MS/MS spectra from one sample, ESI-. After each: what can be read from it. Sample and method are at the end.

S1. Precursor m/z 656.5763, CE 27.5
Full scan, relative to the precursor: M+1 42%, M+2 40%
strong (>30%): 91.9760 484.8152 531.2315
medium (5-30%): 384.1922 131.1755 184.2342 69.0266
Composition C40H79ClNO3-; not identified further. Another ion of the same compound would help confirm this. Some main peaks are unassigned, so the spectrum may be mixed. RT 1007 s.

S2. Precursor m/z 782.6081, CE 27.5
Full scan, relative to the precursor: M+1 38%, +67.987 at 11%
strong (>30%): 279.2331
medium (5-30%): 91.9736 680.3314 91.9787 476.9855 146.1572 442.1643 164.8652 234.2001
Likely formula C45H86NO7P ([M-H]-, ion C45H85NO7P-). RT 1004 s.
Peaks: 279.2331 C18H31O2-

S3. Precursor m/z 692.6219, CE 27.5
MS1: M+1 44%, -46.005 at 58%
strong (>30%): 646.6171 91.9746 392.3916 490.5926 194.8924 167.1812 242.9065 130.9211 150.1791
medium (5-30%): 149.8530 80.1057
Best ion formula, uncertain: C43H82NO5-. RT 1019 s.
Peaks: 167.1812 C12H23- | 392.3916 C26H50NO- | 646.6171 C42H80NO3- (CH2O2 lost)

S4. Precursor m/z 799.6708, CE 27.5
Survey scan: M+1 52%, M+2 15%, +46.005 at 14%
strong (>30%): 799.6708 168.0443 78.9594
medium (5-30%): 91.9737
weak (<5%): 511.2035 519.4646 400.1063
Likely formula C46H93N2O6P ([M-H]-, ion C46H92N2O6P-). RT 1001 s.
Peaks: 78.9594 O3P- | 168.0443 C4H11NO4P- | 799.6708 C46H92N2O6P- precursor

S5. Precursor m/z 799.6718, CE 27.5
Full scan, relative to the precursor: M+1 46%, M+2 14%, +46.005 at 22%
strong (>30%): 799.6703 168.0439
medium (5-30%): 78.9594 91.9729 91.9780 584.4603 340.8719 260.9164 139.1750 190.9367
Likely formula C46H93N2O6P ([M-H]-, ion C46H92N2O6P-). A better scan would help confirm this. RT 1023 s.
Peaks: 78.9594 O3P- | 168.0439 C4H11NO4P- | 799.6703 C46H92N2O6P- precursor

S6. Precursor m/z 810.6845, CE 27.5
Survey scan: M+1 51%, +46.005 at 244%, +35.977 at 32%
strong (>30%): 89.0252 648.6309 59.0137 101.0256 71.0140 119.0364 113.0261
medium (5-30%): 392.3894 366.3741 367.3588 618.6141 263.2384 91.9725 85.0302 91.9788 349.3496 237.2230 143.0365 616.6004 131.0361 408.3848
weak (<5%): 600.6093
Likely formula C48H93NO8 ([M-H]-, ion C48H92NO8-). RT 1016 s.
Peaks: 59.0137 C2H3O2- | 71.0140 C3H3O2- | 85.0302 C4H5O2- | 89.0252 C3H5O3- | 101.0256 C4H5O3- | 119.0364 C4H7O4- | 131.0361 C5H7O4- | 143.0365 C6H7O4- | 237.2230 C16H29O- | 263.2384 C18H31O- | 349.3496 C24H45O- | 366.3741 C24H48NO- | 367.3588 C24H47O2- | 392.3894 C26H50NO- | 408.3848 C26H50NO2- | 600.6093 C41H78NO- | 618.6141 C45H78-• | 648.6309 C42H82NO3-

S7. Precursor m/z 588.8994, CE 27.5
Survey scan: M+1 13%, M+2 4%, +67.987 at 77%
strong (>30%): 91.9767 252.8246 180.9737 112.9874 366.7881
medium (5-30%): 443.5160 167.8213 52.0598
Likely inorganic or metal-containing ion. RT 1042 s.

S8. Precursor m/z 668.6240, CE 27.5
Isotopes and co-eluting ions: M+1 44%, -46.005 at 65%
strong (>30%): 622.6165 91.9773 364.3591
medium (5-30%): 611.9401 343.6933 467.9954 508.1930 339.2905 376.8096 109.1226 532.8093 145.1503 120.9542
Composition C41H82NO5-; not identified further. A better scan would help confirm this. Some main peaks are unassigned, so the spectrum may be mixed. RT 1031 s.

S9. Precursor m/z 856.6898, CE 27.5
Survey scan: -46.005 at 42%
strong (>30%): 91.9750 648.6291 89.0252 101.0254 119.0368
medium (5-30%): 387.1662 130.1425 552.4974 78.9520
Best ion formula, uncertain: C49H94NO10-. RT 1003 s.
Peaks: 89.0252 C3H5O3- | 101.0254 C4H5O3- | 387.1662 C18H27O9- | 648.6291 C42H82NO3-

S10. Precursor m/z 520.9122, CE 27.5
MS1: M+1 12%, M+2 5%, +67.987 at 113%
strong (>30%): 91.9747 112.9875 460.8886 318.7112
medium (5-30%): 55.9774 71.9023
Likely inorganic or metal-containing ion. RT 1023 s.

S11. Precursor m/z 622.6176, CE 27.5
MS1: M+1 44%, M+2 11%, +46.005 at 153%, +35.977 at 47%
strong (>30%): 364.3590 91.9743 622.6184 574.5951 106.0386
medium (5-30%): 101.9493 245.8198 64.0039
Composition C40H80NO3-; not identified further. A better scan would help confirm this. RT 1035 s.

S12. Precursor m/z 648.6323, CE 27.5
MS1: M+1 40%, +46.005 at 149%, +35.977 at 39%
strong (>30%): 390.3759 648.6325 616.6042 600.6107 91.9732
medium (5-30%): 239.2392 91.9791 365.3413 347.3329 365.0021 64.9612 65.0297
Tentatively the lipid Cer 42:1;O2 (C42H83NO3, [M-H]-). RT 1019 s.
Peaks: 239.2392 C16H31O- | 347.3329 C24H43O- | 365.3413 C24H45O2- | 390.3759 C26H48NO- | 600.6107 C41H78NO- (CH4O2 lost) | 616.6042 C41H78NO2- (CH4O lost) | 648.6325 C42H82NO3- precursor

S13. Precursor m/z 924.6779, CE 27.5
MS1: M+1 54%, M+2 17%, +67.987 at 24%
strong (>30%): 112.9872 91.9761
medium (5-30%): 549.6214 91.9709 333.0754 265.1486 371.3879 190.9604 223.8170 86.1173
Best ion formula, uncertain: C50H93F3NO10-. Another ion of the same compound would help confirm this. RT 1016 s.

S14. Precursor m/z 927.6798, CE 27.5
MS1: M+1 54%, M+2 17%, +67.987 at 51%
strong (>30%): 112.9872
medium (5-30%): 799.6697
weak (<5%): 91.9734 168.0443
Composition C49H97N2NaO10P-; not identified further. Another ion of the same compound would help confirm this. RT 1011 s.

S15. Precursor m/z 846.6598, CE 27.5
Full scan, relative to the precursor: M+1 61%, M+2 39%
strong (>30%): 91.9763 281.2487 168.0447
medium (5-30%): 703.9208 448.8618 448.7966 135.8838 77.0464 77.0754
Tentatively the lipid PC O-37:1 (C45H90NO7P, [M+CH3COO]-). RT 1011 s.
Peaks: 168.0447 C4H11NO4P- | 281.2487 C18H33O2-

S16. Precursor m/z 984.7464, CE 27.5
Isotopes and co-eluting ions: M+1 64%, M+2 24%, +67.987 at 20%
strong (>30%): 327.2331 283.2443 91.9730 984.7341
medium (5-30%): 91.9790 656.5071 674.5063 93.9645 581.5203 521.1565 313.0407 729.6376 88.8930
Best ion formula, uncertain: C59H103NO8P-. Class: Glycerophospholipids. A better scan would help confirm this. RT 1041 s.
Peaks: 283.2443 C21H31- | 656.5071 C37H71NO6P-

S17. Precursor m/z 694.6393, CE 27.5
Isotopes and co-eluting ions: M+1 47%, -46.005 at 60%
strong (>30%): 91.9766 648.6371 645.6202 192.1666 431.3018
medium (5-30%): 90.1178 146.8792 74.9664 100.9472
Likely inorganic or metal-containing ion. RT 1026 s.

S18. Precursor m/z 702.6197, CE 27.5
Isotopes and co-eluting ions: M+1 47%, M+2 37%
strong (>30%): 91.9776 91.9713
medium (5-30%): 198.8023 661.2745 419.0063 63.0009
Composition C42H85ClNO4-; not identified further. Another ion of the same compound would help confirm this. Some main peaks are unassigned, so the spectrum may be mixed. RT 1041 s.

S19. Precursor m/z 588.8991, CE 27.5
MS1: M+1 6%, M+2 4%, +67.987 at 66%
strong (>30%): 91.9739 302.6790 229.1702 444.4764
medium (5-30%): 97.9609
Likely inorganic or metal-containing ion. RT 1019 s.

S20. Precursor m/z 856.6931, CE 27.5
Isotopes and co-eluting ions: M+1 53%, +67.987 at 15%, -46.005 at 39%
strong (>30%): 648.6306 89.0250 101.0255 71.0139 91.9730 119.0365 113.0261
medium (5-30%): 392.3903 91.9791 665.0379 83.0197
Best ion formula, uncertain: C49H94NO10-. A better scan would help confirm this. RT 1024 s.
Peaks: 71.0139 C3H3O2- | 89.0250 C3H5O3- | 101.0255 C4H5O3- | 119.0365 C4H7O4- | 392.3903 C26H50NO- | 648.6306 C42H82NO3-

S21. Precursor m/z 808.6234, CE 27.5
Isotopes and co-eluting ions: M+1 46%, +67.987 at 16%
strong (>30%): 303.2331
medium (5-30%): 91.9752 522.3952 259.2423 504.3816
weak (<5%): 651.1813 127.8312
Tentatively the lipid PE O-42:4 (C47H88NO7P, [M-H]-). RT 1007 s.
Peaks: 259.2423 C19H31- | 303.2331 C20H31O2- | 504.3816 C27H55NO5P- | 522.3952 C27H57NO6P-

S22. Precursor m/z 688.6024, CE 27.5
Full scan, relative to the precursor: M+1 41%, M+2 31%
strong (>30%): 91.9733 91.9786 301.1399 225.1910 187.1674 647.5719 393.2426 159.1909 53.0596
Composition C41H83ClNO4-; not identified further. Another ion of the same compound would help confirm this. Some main peaks are unassigned, so the spectrum may be mixed. RT 1002 s.

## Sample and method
Organism: Mus musculus
Instrument: Thermo Q Exactive Orbitrap
Study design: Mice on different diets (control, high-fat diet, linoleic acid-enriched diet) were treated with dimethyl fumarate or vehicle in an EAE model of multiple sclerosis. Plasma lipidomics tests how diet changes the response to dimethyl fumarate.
Sample: medium: control diet; treatment: dimethyl fumarate; material: blood plasma; sample source: Plasma; chromatography: Reversed phase; Thermo Acclaim C30 (150 x 2.1mm,3um)
Title: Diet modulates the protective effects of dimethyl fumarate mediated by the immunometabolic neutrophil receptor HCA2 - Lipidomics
